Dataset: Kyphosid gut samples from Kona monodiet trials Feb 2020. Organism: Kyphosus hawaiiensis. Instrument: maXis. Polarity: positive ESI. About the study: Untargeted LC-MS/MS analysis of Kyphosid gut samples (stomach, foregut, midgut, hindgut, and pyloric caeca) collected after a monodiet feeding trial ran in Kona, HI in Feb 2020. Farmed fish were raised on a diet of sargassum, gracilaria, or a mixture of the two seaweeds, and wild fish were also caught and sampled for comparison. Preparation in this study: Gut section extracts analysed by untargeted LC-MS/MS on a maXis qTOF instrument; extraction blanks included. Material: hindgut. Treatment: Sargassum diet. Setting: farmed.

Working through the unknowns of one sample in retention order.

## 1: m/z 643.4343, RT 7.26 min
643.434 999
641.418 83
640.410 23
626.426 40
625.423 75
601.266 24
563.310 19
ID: C40H60NaO5+; most likely C40H60O5 as [M+Na]+. No structure assigned.

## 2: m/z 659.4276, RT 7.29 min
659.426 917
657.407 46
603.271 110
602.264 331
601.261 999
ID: Tentative composition C40H60NaO6+. This scan alone may not settle the call. Some main peaks are unassigned, so the spectrum may be mixed.

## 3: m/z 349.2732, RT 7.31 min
349.273 251 C22H37O3+ (precursor)
347.253 52
179.142 177
165.131 68
152.118 125
151.112 999 C10H15O+
135.078 42
109.064 131
ID: C22H37O3+; most likely C22H36O3 as [M+H]+. No structure assigned. This scan alone may not settle the call.
Ranked candidates for C22H36O3 [M+H]+: CCCC=Cc1oc(CCCCCCCCCCC(=O)O)c(C)c1C, p=30%; other, p=70%

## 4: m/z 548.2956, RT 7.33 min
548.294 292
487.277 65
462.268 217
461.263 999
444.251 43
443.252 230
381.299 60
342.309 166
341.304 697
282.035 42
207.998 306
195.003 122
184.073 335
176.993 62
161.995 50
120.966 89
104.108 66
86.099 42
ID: Composition C24H48NNaO9P+; not identified further.

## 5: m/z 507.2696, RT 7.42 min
507.269 890 C22H45NaO9P+ (precursor)
490.253 46
489.260 94 C22H43NaO8P+
433.235 117 C19H39NaO7P+
415.221 174
315.280 54
314.277 168
313.274 832 C19H37O3+
269.040 167
239.236 54
196.005 46
195.002 999 C3H9NaO6P+
184.072 123
176.992 478
125.000 60
104.108 122
ID: Likely the lipid LPG 16:0 (C22H45O9P, [M+Na]+).

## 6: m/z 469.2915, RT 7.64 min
467.341 53
173.021 113 C3H10O6P+
155.010 999 C3H8O5P+
98.984 566 H4O4P+
ID: Tentatively the lipid LPG O-16:1 (C22H45O8P, [M+H]+).

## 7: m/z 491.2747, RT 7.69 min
491.274 999 C22H45NaO8P+ (precursor)
488.363 71
417.235 73
400.230 46
399.225 218
337.273 42 C19H38NaO3+
252.031 65
251.029 861 C6H13NaO7P+
195.003 546 C3H9NaO6P+
176.992 807 C3H7NaO5P+
ID: Tentatively the lipid LPG O-16:1 (C22H45O8P, [M+Na]+).

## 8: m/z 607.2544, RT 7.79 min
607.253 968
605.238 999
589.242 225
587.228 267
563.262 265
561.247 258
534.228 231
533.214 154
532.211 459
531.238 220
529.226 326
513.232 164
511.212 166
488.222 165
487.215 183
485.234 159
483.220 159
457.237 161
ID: C35H35N4O6+; most likely C35H34N4O6 as [M+H]+. No structure assigned.

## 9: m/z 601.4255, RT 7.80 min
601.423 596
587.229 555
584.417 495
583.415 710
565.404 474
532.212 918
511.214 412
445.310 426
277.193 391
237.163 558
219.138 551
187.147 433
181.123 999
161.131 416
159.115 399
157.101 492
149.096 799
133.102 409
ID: Tentative composition C40H57O4+. This scan alone may not settle the call.

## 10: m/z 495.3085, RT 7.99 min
229.045 74
173.021 120 C3H10O6P+
155.010 999 C3H8O5P+
98.985 308 H4O4P+
ID: C24H48O8P+; most likely C24H47O8P as [M+H]+. No structure assigned. Class: Glycerophospholipids.

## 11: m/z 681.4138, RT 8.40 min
681.412 999 C42H58NaO6+ (precursor)
664.406 19
663.401 37
622.398 39
621.391 82 C40H54NaO4+
604.386 49
603.380 104
590.353 9
589.353 32
529.322 18
528.317 37
527.313 113 C33H44NaO4+
509.303 14 C33H42NaO3+
468.294 11
467.294 36
449.285 20 C33H37O+
435.254 12 C28H35O4+
109.102 8 C8H13+
ID: Likely Fucoxanthin, CC(=O)OC1CC(C)(C)C(=C=CC(C)=CC=CC(C)=CC=CC=C(C)C=CC=C(C)C(=O)CC23OC2(C)CC(O)CC3(C)C)C(C)(O)C1 (C42H58O6, [M+Na]+). Class: Prenol lipids.
Ranked candidates for C42H58O6 [M+Na]+: Fucoxanthin, CC(=O)OC1CC(C)(C)C(=C=CC(C)=CC=CC(C)=CC=CC=C(C)C=CC=C(C)C(=O)CC23OC2(C)CC(O)CC3(C)C)C(C)(O)C1, p=81%; CC(=O)OC1CC(C)(C)C2(C=CC(C)=CC=CC(C)=CC=CC=C(C)C=CC=C(C)C(=O)CC34OC3(C)CC(O)CC4(C)C)OC2(C)C1, p=3%; other, p=16%

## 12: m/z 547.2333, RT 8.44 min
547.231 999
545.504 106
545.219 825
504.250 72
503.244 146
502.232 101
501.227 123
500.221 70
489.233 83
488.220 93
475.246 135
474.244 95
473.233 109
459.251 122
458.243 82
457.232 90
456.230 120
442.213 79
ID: Mass differences fit CO2 to 503.244, C2H2O3 to 473.233.

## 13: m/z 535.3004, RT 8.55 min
535.300 999 C24H49NaO9P+ (precursor)
518.292 40
517.288 80
461.267 114 C23H42O7P+
444.254 67
443.253 198 C21H41NaO6P+
356.065 38
355.068 119
342.310 150
341.305 820 C21H41O3+
285.009 57
282.281 40
269.040 203
225.043 46
223.063 133
196.006 51
195.003 752 C3H9NaO6P+
176.992 562 C3H7NaO5P+
ID: Likely the lipid LPG 18:0 (C24H49O9P, [M+Na]+).

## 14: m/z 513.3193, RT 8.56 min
342.307 218
341.305 999 C21H41O3+
173.021 73 C3H10O6P+
155.010 120 C3H8O5P+
98.985 54 H4O4P+
95.086 51 C7H11+
ID: Likely the lipid LPG 18:0 (C24H49O9P, [M+H]+).

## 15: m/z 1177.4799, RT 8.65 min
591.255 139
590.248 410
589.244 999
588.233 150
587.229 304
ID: Tentative composition C70H65N8O10+. This ion alone may not settle the call. Some main peaks are unassigned, so the spectrum may be mixed.

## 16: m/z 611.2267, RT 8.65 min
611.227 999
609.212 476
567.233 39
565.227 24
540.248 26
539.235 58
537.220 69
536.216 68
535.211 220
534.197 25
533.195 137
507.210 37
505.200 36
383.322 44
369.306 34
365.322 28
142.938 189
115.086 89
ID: Tentative composition C35H32N4NaO5+. This ion alone may not settle the call.

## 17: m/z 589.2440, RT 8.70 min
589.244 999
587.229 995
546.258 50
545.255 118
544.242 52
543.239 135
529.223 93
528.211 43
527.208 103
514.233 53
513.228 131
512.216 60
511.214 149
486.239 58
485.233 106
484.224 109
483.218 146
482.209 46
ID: Tentative composition C35H33N4O5+.

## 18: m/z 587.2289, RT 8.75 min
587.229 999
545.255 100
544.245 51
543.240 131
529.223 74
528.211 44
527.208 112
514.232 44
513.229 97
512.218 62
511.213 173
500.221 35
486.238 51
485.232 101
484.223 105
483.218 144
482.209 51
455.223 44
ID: Mass differences fit CO2 to 543.240, C2H4O2 to 527.208, C2H2O3 to 513.229.

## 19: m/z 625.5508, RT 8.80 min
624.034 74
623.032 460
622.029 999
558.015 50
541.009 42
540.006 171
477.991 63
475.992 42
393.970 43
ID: Composition C37H73N2O5+; not identified further. Some main peaks are unassigned, so the spectrum may be mixed.

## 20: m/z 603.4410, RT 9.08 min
603.440 527 C40H59O4+ (precursor)
586.433 136
585.427 205
313.217 146 C21H29O2+
287.203 113
221.153 999
207.138 215 C13H19O2+
203.142 184
189.126 128
187.148 142 C14H19+
165.091 566 C10H13O2+
163.111 134
159.116 149
151.076 311 C9H11O2+
145.102 234 C11H13+
137.097 108 C9H13O+
133.101 201 C10H13+
121.101 161 C9H13+
ID: Tentative composition C40H59O4+. Class: Prenol lipids.

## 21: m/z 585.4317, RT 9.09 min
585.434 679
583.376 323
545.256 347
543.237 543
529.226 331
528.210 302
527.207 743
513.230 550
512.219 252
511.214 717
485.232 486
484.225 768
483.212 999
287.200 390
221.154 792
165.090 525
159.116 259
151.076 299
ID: Tentative composition C40H57O3+. This scan alone may not settle the call. Some main peaks are unassigned, so the spectrum may be mixed.

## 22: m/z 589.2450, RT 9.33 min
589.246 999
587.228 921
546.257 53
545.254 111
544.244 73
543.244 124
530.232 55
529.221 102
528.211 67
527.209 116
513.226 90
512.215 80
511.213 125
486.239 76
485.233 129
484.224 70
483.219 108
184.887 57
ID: Tentative composition C35H33N4O5+.

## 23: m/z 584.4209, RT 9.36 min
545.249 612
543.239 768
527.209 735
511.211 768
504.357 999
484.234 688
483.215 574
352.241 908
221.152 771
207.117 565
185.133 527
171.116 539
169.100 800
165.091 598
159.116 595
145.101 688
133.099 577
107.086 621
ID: Fragments with one fitting formula: 107.086 C8H11+.

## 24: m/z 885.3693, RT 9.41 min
885.368 999 C53H59O8P2+ (precursor)
808.324 178
807.320 362
769.303 56 C51H47O3P2+
768.293 270 C51H46O3P2+•
767.288 500
729.275 87 C41H47O8P2+
690.246 116
689.241 311
650.214 107 C42H36O3P2+•
649.214 287
571.166 73 C29H33O8P2+
495.134 88 C23H29O8P2+
455.101 101
377.056 119 C14H19O8P2+
120.089 84
119.085 709 C9H11+
91.055 83 C7H7+
ID: Tentatively CC(C)(c1ccccc1)c1ccc(OP2(=O)OCC3(CO2)COP(=O)(Oc2ccc(C(C)(C)c4ccccc4)cc2C(C)(C)c2ccccc2)OC3)c(C(C)(C)c2ccccc2)c1 (C53H58O8P2, [M+H]+).
Ranked candidates for C53H58O8P2 [M+H]+: CC(C)(c1ccccc1)c1ccc(OP2(=O)OCC3(CO2)COP(=O)(Oc2ccc(C(C)(C)c4ccccc4)cc2C(C)(C)c2ccccc2)OC3)c(C(C)(C)c2ccccc2)c1, p=55%; other, p=45%

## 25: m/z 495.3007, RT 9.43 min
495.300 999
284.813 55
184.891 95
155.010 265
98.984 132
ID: Composition C29H45NaO3P+; not identified further. This ion alone may not settle the call.
